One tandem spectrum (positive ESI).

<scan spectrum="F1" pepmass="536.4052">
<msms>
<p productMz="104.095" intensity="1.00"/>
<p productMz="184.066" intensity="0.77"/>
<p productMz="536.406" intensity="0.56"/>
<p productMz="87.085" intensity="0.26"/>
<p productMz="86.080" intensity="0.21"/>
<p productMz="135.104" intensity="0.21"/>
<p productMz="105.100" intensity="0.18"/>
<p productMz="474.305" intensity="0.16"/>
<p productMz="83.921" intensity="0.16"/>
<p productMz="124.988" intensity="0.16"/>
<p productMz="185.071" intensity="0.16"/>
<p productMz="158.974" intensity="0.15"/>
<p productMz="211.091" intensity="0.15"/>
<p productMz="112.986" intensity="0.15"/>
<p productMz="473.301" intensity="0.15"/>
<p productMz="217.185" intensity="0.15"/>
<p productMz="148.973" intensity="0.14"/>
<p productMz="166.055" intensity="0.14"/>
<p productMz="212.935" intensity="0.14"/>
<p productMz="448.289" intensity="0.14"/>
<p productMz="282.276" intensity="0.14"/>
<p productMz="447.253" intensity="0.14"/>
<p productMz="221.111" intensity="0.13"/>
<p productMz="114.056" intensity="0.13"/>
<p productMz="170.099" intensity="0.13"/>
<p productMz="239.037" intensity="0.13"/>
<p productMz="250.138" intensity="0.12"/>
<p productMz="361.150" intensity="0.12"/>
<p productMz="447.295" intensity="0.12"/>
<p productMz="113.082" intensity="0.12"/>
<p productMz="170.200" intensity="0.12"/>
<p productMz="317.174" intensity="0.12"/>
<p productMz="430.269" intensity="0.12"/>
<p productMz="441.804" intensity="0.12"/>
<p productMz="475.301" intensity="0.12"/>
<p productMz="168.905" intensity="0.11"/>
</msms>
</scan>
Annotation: By mass alone: 113.082 C4H9N4+. No confident formula. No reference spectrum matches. RT = 7.5 min

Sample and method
Organism listed for the study: Porites
MS platform: maXis
Sample metadata: method: maXis QTOF
Project: Coral Interface Metabolomics
Keywords: Coral
Repository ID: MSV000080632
